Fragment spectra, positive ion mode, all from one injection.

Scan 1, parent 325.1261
325.1258[100.0] C14H22NaO7+ precursor
265.1047[31.1] C12H18NaO5+ loss of C2H4O2
167.0679[29.3] C7H12NaO3+
81.0699[5.9] C6H9+
243.1228[5.5] C12H19O5+ loss of C2H3NaO2
181.0472[4.3] C7H10NaO4+
159.0653[4.3] C7H11O4+
266.1083[4.0]
57.0702[3.0] C4H9+
265.2524[2.9]
71.0855[2.8] C5H11+
95.0856[2.6] C7H11+
168.0715[2.3]
83.0855[2.1] C6H11+
247.2422[2.1]
127.0755[2.1] C7H11O2+
135.1167[2.0] C10H15+
85.1012[1.9] C6H13+
69.0700[1.8] C5H9+
93.0699[1.8] C7H9+
97.1013[1.7] C7H13+
149.1327[1.6] C11H17+
284.2945[1.6]
107.0855[1.5] C8H11+
121.1014[1.4] C9H13+
163.1479[1.3] C12H19+
111.0805[1.3] C7H11O+
109.1012[1.2]
Result: Ion formula probably C14H22NaO7+. tR 285 s.

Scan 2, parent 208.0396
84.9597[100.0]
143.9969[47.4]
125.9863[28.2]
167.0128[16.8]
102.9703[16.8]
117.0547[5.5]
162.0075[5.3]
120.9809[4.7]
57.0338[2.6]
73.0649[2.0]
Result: Probably not a sample metabolite as such: calcium adduct ion, CaC7H10N3O2+. tR 286 s.

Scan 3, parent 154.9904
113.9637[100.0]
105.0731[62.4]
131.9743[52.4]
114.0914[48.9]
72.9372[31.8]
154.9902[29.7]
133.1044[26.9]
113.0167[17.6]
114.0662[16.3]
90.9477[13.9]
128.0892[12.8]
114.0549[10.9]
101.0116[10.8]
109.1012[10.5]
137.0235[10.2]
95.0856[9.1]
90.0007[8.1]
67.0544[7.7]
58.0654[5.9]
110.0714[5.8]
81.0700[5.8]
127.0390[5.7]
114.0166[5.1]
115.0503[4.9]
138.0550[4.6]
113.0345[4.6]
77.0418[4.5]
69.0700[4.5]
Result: Probably not a sample metabolite as such: iron adduct ion, FeC4H7N2O+. A better scan would help confirm this. tR 286 s.

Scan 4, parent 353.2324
159.0653[100.0] C7H11O4+
99.0805[92.2] C6H11O+
71.0856[80.6] C5H11+
353.2310[54.6] C20H33O5+ precursor
317.2113[39.1] C20H29O3+ loss of 2 H2O
201.1275[36.0]
203.1069[34.6]
275.1129[33.5]
335.2215[31.5] C20H31O4+ loss of H2O
299.2005[30.0] C20H27O2+ loss of 3 H2O
185.0962[27.3] C13H13O+
157.1012[25.3] C12H13+
183.1169[23.7] C14H15+
105.0699[21.6] C8H9+
81.0700[21.0] C6H9+
117.0699[20.7] C9H9+
281.1897[20.3] C20H25O+ loss of H8O4
219.1382[19.6] C14H19O2+
139.1118[18.2] C9H15O+
131.0855[15.6] C10H11+
135.0806[14.6] C9H11O+
91.0542[14.4] C7H7+
175.1116[14.0] C12H15O+
173.1326[12.7] C13H17+
143.0856[12.6] C11H11+
93.0699[12.3] C7H9+
291.1960[11.4] C18H27O3+ loss of C2H6O2
161.0961[11.2] C11H13O+
Result: Composition C20H33O5+; not identified further. A better scan would help confirm this. tR 286 s.

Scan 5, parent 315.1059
315.1058[100.0] C12H20NaO8+ precursor
255.0841[26.8] C10H16NaO6+ loss of C2H4O2
175.0966[24.8] C8H15O4+
157.0860[22.4] C8H13O3+
83.0856[16.9] C6H11+
111.0805[10.3] C7H11O+
117.0547[8.7] C5H9O3+
139.0755[8.1] C8H11O2+
85.0284[7.6] C4H5O2+
93.0700[5.5] C7H9+
273.1334[4.9]
95.0856[4.6] C7H11+
121.0649[4.6] C8H9O+
159.0652[3.7] C7H11O4+
255.1226[3.6]
213.1122[3.3] C11H17O4+
69.0700[2.8] C5H9+
55.0546[2.8] C4H7+
79.0543[2.7] C6H7+
100.0394[2.5]
256.0876[2.5]
233.1023[2.2] C10H17O6+ loss of C2H3NaO2
97.0650[1.9] C6H9O+
176.1005[1.9]
57.0338[1.9] C3H5O+
67.0544[1.8] C5H7+
129.0909[1.8] C7H13O2+
61.0287[1.7] C2H5O2+
Result: C12H20NaO8+; most likely C12H20O8 as [M+Na]+. No structure assigned. A better scan would help confirm this. tR 287 s.
Structure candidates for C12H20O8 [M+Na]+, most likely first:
  [3-(2,3-diacetyloxypropoxy)-2-hydroxypropyl] acetate, CC(=O)OCC(O)COCC(COC(C)=O)OC(C)=O, p=0.08
  CC(=O)OCC(COCC(CO)OC(C)=O)OC(C)=O, p=0.05
  [2-(2,3-diacetyloxypropoxy)-3-hydroxypropyl] acetate, CC(=O)OCC(CO)OCC(COC(C)=O)OC(C)=O, p=0.04
  other, p=0.83

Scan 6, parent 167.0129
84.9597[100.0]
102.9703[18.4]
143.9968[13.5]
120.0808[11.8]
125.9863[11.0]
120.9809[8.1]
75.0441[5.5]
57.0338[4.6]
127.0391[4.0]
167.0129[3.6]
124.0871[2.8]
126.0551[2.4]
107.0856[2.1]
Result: Likely inorganic or metal-containing ion. tR 291 s.

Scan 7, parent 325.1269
325.1256[100.0] C14H22NaO7+ precursor
265.1048[35.0] C12H18NaO5+ loss of C2H4O2
167.0679[28.4] C7H12NaO3+
81.0700[5.4] C6H9+
243.1227[5.1] C12H19O5+ loss of C2H3NaO2
266.1082[4.1]
181.0472[4.1] C7H10NaO4+
57.0702[4.0] C4H9+
159.0654[3.8] C7H11O4+
71.0857[3.2] C5H11+
69.0700[2.9] C5H9+
95.0856[2.8] C7H11+
265.2527[2.8]
97.1012[2.7] C7H13+
83.0856[2.6] C6H11+
247.2424[2.4]
209.1155[2.3] C10H18NaO3+
135.1170[2.2] C10H15+
85.1012[2.0] C6H13+
284.2944[2.0]
168.0716[1.9]
149.1326[1.8] C11H17+
59.0495[1.6] C3H7O+
121.1012[1.6] C9H13+
109.1011[1.6] C8H13+
127.0756[1.5] C7H11O2+
139.1119[1.4] C9H15O+
97.0650[1.4]
Result: Ion formula probably C14H22NaO7+. tR 292 s.

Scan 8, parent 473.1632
473.1630[100.0] C19H30NaO12+ precursor
413.1417[11.1] C17H26NaO10+ loss of C2H4O2
159.0652[4.1] C7H11O4+
414.1449[2.0]
117.0548[0.7] C5H9O3+
57.0338[0.7] C3H5O+
103.0389[0.6] C4H7O3+
353.1192[0.6] C15H22NaO8+
89.0598[0.6] C4H9O2+
Result: [M+Na]+ of C19H30O12; a weak lead is CC(=O)OCC(COC(C)=O)OCC(COC(COC(C)=O)COC(C)=O)OC(C)=O or something close to it. tR 292 s.
Structure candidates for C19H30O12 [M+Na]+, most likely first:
  CC(=O)OCC(COC(C)=O)OCC(COC(COC(C)=O)COC(C)=O)OC(C)=O, p=0.22
  CC(=O)OCC(COCC(COC(C)=O)OC(COC(C)=O)COC(C)=O)OC(C)=O, p=0.12
  CC(=O)OCC(COCC(COCC(COC(C)=O)OC(C)=O)OC(C)=O)OC(C)=O (in silico), p=0.03
  CC(=O)OCC(COCC(COC(C)=O)OC(C)=O)OCC(COC(C)=O)OC(C)=O (in silico), p=0.03
  other, p=0.60

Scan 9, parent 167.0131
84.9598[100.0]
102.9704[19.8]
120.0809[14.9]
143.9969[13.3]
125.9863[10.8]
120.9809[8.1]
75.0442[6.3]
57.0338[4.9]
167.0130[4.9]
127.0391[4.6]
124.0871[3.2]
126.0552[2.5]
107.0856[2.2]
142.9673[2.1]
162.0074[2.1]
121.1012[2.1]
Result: Likely inorganic or metal-containing ion. tR 299 s.

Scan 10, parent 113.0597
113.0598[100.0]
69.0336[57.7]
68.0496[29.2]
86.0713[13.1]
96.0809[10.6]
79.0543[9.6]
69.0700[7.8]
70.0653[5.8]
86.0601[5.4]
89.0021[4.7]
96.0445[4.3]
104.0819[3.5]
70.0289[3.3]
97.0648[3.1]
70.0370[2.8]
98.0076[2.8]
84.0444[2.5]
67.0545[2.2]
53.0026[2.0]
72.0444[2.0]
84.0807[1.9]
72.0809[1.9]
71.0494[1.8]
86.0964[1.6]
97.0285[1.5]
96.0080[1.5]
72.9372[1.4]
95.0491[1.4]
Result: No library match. No confident formula. Losses from the precursor: CO2 to 69.0700. Fragments with one fitting formula: 97.0648 C6H9O+, 79.0543 C6H7+, 70.0289 C3H4NO+, 69.0700 C5H9+, 69.0336 C4H5O+, 68.0496 C4H6N+. tR 299 s.

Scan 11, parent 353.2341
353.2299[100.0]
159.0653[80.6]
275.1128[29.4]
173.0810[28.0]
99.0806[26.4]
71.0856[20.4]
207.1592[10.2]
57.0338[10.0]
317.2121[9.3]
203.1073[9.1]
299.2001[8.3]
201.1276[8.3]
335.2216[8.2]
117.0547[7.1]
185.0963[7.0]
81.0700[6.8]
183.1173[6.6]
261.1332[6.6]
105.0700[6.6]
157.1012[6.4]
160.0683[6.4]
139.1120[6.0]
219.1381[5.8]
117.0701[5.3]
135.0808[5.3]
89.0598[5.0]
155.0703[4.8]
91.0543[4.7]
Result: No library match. No confident formula. Losses from the precursor: 2 H2O to 317.2121. Fragments with one fitting formula: 155.0703 C8H11O3+, 139.1120 C9H15O+, 135.0808 C9H11O+, 117.0701 C9H9+, 117.0547 C5H9O3+, 105.0700 C8H9+, 99.0806 C6H11O+, 91.0543 C7H7+, 89.0598 C4H9O2+, 81.0700 C6H9+, 71.0856 C5H11+, 57.0338 C3H5O+. tR 299 s.

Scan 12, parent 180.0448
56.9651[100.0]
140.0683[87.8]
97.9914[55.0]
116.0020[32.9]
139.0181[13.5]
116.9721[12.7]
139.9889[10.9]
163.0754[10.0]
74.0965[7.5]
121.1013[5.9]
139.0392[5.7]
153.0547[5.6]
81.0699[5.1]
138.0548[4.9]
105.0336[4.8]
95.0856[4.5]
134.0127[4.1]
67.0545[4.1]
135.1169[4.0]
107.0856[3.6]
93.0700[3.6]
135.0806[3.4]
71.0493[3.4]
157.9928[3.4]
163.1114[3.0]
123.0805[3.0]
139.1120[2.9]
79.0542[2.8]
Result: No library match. No confident formula. tR 300 s.

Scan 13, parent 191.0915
57.0338[100.0] C3H5O+
75.0441[100.0] C3H7O2+
131.0704[21.4] C6H11O3+ loss of C2H4O2
167.9771[20.0]
149.0235[18.6]
168.0247[15.9]
87.0441[9.6] C4H7O2+
140.0300[9.5]
139.9823[9.1]
191.0910[7.5] C8H15O5+ precursor
128.0194[6.7]
130.0654[6.2]
149.0811[6.0] C6H13O4+ loss of C2H2O
150.0144[4.7]
166.9890[4.3]
59.0495[4.1] C3H7O+
101.0598[3.9]
116.9662[3.9]
58.0372[3.0]
76.0474[2.9]
98.0602[2.8]
83.0491[2.6]
117.0548[2.5]
151.0359[2.3]
163.0466[2.2]
105.9631[2.1]
174.1490[2.1]
Result: C8H15O5+; most likely C8H14O5 as [M+H]+. No structure assigned. tR 300 s.

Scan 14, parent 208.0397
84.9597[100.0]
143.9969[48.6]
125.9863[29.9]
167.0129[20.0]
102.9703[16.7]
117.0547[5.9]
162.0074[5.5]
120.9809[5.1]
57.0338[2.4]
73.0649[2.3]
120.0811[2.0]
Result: Probably not a sample metabolite as such: calcium adduct ion, CaC7H10N3O2+. tR 301 s.

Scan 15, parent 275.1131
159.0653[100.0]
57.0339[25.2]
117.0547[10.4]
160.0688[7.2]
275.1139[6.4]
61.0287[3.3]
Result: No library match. Tentative formulas, best first: C12H19O7+ (84% of fragment height). The first would be C12H18O7 as [M+H]+. If C12H19O7+: fragment formulas: 159.0653 C7H11O4+, 117.0547 C5H9O3+, 57.0339 C3H5O+. tR 301 s.

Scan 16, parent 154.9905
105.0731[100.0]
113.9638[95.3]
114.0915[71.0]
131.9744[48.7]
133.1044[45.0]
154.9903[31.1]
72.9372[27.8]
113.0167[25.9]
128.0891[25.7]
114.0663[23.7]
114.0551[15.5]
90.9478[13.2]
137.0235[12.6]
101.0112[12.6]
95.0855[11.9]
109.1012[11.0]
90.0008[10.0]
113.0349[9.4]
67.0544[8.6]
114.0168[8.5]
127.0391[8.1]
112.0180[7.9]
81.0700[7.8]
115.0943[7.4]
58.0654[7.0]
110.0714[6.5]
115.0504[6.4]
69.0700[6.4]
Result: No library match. No confident formula. tR 302 s.

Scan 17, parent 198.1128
198.1127[100.0] C10H16NO3+ precursor
153.0911[23.1] C9H13O2+ loss of CH3NO
181.0861[12.2] C10H13O3+ loss of NH3
142.0500[10.3] C6H8NO3+ loss of C4H8
125.0234[9.2] C6H5O3+ loss of C4H11N
125.0027[9.0]
158.0030[8.4]
139.0392[8.4] C7H7O3+ loss of C3H9N
91.0543[8.4] C7H7+
115.9642[8.1]
176.0135[6.9]
180.1018[6.8] C10H14NO2+ loss of H2O
125.0599[6.8] C7H9O2+ loss of C3H7NO
74.0965[5.8] C4H12N+
139.0756[4.7] C8H11O2+ loss of C2H5NO
106.9920[4.4]
156.1019[4.4] C8H14NO2+ loss of C2H2O
137.0600[4.3] C8H9O2+ loss of C2H7NO
81.0700[4.0] C6H9+
115.0390[3.6] C5H7O3+ loss of C5H9N
126.9557[3.4]
111.0805[3.4] C7H11O+ loss of C3H5NO2
133.9749[3.3]
144.9660[3.1]
121.1013[3.1] C9H13+ loss of CH3NO3
69.0701[2.8] C5H9+
57.0702[2.7] C4H9+
93.0700[2.7] C7H9+
Result: Ion formula probably C10H16NO3+. tR 302 s.

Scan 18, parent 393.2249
393.2249[100.0] C20H34NaO6+ precursor
375.2143[33.9] C20H32NaO5+ loss of H2O
149.0235[18.2] C8H5O3+
356.2670[9.5]
150.0268[8.9]
357.2037[7.1]
376.2176[6.3]
303.1933[5.5] C17H28NaO3+ loss of C3H6O3
349.1983[4.4] C18H30NaO5+ loss of C2H4O
159.0653[4.4] C7H11O4+
71.0856[4.3] C5H11+
331.1884[3.2] C18H28NaO4+ loss of C2H6O2
57.0702[2.4] C4H9+
167.0341[2.3] C8H7O4+
160.0687[2.0]
285.1826[1.6] C17H26NaO2+
357.2714[1.6]
193.0838[1.5] C9H14NaO3+
374.2758[1.5]
358.2071[1.5]
168.0381[1.3]
57.0336[1.1]
151.0280[1.0]
214.1669[0.9]
332.1912[0.9]
338.2561[0.9]
205.1198[0.9]
117.0542[0.8]
Result: C20H34NaO6+; most likely C20H34O6 as [M+Na]+. No structure assigned. tR 303 s.
Structure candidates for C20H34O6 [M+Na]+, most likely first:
  6-keto-PGF1a, CCCCCC(O)C=CC1C(O)CC(O)C1CC(=O)CCCCC(=O)O, p=0.30
  19R-Hydroxy-PGE1, CC(O)CCCC(O)C=CC1C(O)CC(=O)C1CCCCCCC(=O)O, p=0.08
  CC1(O)CC23CC1CCC2C(C)(O)C1CC(O)C(C)(C)C1(O)C(O)C3O, p=0.07
  grayanotoxin III, CC1(O)CC23CC(O)C4(O)C(CC(O)C4(C)C)C(C)(O)C2CCC1C3O, p=0.05
  19-hydroxyprostaglandin H1, CC(O)CCCC(O)C=CC1C2CC(OO2)C1CCCCCCC(=O)O, p=0.03
  other, p=0.47

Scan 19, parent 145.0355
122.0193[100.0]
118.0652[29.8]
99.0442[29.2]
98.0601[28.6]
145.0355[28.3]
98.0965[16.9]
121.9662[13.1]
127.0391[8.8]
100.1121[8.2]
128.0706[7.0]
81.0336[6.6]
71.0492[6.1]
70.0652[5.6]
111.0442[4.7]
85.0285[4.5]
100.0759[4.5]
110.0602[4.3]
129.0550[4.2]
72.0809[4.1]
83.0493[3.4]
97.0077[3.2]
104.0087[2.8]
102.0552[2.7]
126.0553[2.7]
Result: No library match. No confident formula. Fragments with one fitting formula: 99.0442 C5H7O2+, 81.0336 C5H5O+, 71.0492 C4H7O+. tR 303 s.

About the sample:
Sample origin: Baboon
Instrument: Q Exactive
Preparation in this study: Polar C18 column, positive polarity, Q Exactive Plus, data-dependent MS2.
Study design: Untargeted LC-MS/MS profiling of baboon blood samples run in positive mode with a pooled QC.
Material: blood
Method: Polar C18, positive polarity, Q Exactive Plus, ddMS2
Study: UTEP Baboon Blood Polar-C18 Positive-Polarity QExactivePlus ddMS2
